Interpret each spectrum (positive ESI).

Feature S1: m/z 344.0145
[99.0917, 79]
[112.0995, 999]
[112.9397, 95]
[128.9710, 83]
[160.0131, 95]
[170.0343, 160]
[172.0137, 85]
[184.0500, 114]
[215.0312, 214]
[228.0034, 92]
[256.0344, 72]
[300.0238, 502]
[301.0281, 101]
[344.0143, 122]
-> Mass differences fit CO2 to 300.0238. By mass alone: 99.0917 C5H11N2+. No formula scored well. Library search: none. Observed at 349 s.

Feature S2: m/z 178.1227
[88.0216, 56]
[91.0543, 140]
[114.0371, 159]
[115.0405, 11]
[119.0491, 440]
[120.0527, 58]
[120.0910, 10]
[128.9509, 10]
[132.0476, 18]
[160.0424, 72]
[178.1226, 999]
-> Ion formula C11H16NO+; adduct and structure open. A better scan would help confirm this. Estimated probability 0.98. Observed at 349 s.
Peak formulas, by exact mass: 178.1226 C11H16NO+ (precursor) | 119.0491 C8H7O+ | 91.0543 C7H7+

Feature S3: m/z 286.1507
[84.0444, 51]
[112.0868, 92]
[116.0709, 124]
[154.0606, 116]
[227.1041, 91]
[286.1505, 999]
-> C11H20N5O4+; most likely C11H19N5O4 as [M+H]+. No structure assigned. Class: Carboxylic acids and derivatives. Estimated probability 0.73. Observed at 350 s.
Peak formulas, by exact mass: 286.1505 C11H20N5O4+ (precursor) | 154.0606 C6H8N3O2+ | 116.0709 C5H10NO2+ | 112.0868 C5H10N3+ | 84.0444 C4H6NO+
Candidates for C11H19N5O4 [M+H]+, with the chance of each: cyclo(L-arginyl-glutamyl), N=C(N)NCCCC1NC(=O)C(CCC(=O)O)NC1=O (11%) | NC(N)=NCCCC(NC(=O)C1CCC(=O)N1)C(=O)O (9%) | CC1OC(=O)C(CCCNC(=N)N)NC(=O)CNC1=O (in silico) (7%) | something else (73%)

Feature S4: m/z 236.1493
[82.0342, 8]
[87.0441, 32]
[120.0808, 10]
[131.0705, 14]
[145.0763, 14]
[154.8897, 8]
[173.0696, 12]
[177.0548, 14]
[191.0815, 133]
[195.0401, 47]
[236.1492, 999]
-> By mass alone: 145.0763 C9H9N2+, 131.0705 C6H11O3+, 87.0441 C4H7O2+. No formula scored well. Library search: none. Observed at 351 s.

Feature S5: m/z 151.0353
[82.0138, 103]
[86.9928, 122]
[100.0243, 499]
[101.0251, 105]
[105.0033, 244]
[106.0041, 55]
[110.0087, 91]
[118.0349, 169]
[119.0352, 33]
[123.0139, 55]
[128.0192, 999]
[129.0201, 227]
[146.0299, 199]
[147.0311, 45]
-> Likely magnesium adduct ion: MgC5H7N2O2+. Estimated probability 0.79. Observed at 352 s.

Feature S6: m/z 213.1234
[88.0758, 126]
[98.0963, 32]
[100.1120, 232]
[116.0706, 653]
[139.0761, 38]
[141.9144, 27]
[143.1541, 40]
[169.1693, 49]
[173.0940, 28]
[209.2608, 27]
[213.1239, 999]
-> C10H17N2O3+; most likely C10H16N2O3 as [M+H]+. No structure assigned. Class: Carboxylic acids and derivatives. Estimated probability 0.72. Observed at 353 s.
Peak formulas, by exact mass: 213.1239 C10H17N2O3+ (precursor) | 139.0761 C8H11O2+ | 116.0706 C5H10NO2+ | 100.1120 C6H14N+ | 98.0963 C6H12N+ | 88.0758 C4H10NO+
Candidates for C10H16N2O3 [M+H]+, with the chance of each: Pro-Pro, O=C(O)C1CCCN1C(=O)C1CCCN1 (45%) | something else (55%)

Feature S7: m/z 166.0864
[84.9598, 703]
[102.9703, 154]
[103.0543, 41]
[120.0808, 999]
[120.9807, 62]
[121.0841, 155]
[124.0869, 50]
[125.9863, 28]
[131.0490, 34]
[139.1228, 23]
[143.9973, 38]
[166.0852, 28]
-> [M+H]+ of C9H11NO2, probably Phenylalanine, NC(Cc1ccccc1)C(=O)O. Some main peaks are unassigned, so the spectrum may be mixed. Observed at 358 s.

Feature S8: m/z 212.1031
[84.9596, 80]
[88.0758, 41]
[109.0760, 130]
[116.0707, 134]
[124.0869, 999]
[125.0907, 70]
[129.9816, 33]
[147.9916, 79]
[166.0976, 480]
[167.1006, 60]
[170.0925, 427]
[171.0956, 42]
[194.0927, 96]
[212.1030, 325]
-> [M+H]+ of C9H13N3O3; best candidate, uncertain: N-Acetyl-3-methylhistidine, CC(=O)NC(Cc1cncn1C)C(=O)O. Class: Carboxylic acids and derivatives. Estimated probability 0.56. Observed at 358 s.
Peak formulas, by exact mass: 212.1030 C9H14N3O3+ (precursor) | 194.0927 C9H12N3O2+ | 170.0925 C7H12N3O2+ | 166.0976 C8H12N3O+ | 124.0869 C6H10N3+ | 116.0707 C5H10NO2+ | 109.0760 C6H9N2+ | 88.0758 C4H10NO+
Candidates for C9H13N3O3 [M+H]+, with the chance of each: N-Acetyl-3-methylhistidine, CC(=O)NC(Cc1cncn1C)C(=O)O (56%) | N-Acetyl-1-methyl-histidine, CC(=O)NC(Cc1cn(C)cn1)C(=O)O (13%) | something else (31%)

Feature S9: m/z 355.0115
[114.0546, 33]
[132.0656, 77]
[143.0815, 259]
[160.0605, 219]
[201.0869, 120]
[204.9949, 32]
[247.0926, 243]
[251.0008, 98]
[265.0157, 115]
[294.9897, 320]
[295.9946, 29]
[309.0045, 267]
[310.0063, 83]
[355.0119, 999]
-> Mass differences fit C2H4O2 to 294.9897. By mass alone: 143.0815 C6H11N2O2+, 132.0656 C5H10NO3+, 114.0546 C5H8NO2+. No formula scored well. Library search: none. Observed at 359 s.

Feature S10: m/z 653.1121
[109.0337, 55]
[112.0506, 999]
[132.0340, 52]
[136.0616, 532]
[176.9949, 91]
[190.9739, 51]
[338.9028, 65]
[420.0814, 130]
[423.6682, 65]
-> Tentatively Nc1ccn(C2OC(COP(=O)(O)OC3C(COP(=O)(O)O)OC(n4cnc5c(N)ncnc54)C3O)C(O)C2O)c(=O)n1 or a related isomer (C19H26N8O14P2, [M+H]+). Estimated probability 0.53. Observed at 361 s.
Peak formulas, by exact mass: 190.9739 C5H4O6P+ | 176.9949 C5H6O5P+ | 136.0616 C5H6N5+ | 112.0506 C4H6N3O+
Candidates for C19H26N8O14P2 [M+H]+, with the chance of each: Nc1ccn(C2OC(COP(=O)(O)OC3C(CO)OC(n4cnc5c(N)ncnc54)C3OP(=O)(O)O)C(O)C2O)c(=O)n1 (11%) | Nc1ccn(C2OC(COP(=O)(O)OC3C(COP(=O)(O)O)OC(n4cnc5c(N)ncnc54)C3O)C(O)C2O)c(=O)n1 (10%) | Nc1ccn(C2OC(COP(=O)(O)OC3C(CO)OC(n4cnc5c(N)ncnc54)C3O)C(OP(=O)(O)O)C2O)c(=O)n1 (7%) | Nc1ccn(C2OC(COP(=O)(O)OC3C(O)C(COP(=O)(O)O)OC3n3cnc4c(N)ncnc43)C(O)C2O)c(=O)n1 (3%) | something else (69%)

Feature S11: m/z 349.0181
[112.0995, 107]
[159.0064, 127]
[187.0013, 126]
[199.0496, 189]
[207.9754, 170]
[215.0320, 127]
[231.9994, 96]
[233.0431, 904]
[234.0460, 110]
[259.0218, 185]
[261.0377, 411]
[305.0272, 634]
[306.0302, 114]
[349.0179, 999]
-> Mass differences fit CO2 to 305.0272. Tentative formulas, best first: C9H10N4O9P+ 0.11. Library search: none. Observed at 364 s.

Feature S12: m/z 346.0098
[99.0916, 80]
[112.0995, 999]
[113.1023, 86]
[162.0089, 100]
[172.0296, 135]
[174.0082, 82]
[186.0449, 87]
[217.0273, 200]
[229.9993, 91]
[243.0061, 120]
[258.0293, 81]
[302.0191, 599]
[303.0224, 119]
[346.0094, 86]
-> Mass differences fit CO2 to 302.0191. By mass alone: 99.0916 C5H11N2+. No formula scored well. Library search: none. Observed at 364 s.

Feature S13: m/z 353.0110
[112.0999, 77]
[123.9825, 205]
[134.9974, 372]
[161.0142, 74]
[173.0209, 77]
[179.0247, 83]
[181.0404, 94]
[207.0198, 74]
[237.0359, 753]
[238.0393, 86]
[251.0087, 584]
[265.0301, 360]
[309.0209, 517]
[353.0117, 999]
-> Mass differences fit CO2 to 309.0209. No formula scored well. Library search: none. Observed at 364 s.

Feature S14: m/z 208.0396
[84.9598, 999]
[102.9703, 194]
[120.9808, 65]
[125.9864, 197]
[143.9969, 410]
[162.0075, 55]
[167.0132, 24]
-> Likely calcium adduct ion: CaC7H10N3O2+. Estimated probability 0.80. Observed at 367 s.

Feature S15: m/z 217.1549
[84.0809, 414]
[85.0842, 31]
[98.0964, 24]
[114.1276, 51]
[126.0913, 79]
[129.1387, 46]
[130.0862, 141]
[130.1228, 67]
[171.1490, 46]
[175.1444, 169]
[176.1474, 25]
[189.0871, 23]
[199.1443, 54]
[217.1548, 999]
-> [M+H]+ of C10H20N2O3; best candidate, uncertain: N2-acetyl,N6,N6-dimethyllysine, CC(=O)NC(CCCCN(C)C)C(=O)O. Class: Carboxylic acids and derivatives. Estimated probability 0.67. Observed at 370 s.
Peak formulas, by exact mass: 217.1548 C10H21N2O3+ (precursor) | 199.1443 C10H19N2O2+ | 175.1444 C8H19N2O2+ | 171.1490 C9H19N2O+ | 130.1228 C7H16NO+ | 130.0862 C6H12NO2+ | 129.1387 C7H17N2+ | 126.0913 C7H12NO+ | 114.1276 C7H16N+ | 98.0964 C6H12N+ | 84.0809 C5H10N+
Candidates for C10H20N2O3 [M+H]+, with the chance of each: N2-acetyl,N6,N6-dimethyllysine, CC(=O)NC(CCCCN(C)C)C(=O)O (67%) | something else (33%)

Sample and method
Sample origin: Homo sapiens
Mass spectrometer: Q Exactive
Study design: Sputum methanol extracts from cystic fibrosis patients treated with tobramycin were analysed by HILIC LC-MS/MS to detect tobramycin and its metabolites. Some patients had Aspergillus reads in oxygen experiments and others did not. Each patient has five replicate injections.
Method: HILIC positive DDA Q Exactive
Extract: methanol, then water/methanol 4:1
Material: sputum
Treatment: tobramycin
Aspergillus reads: absent
Clinical group: cystic fibrosis
Project: HILIC LC-MS/MS of sputum from CF patients treated with tobramycin
Accession: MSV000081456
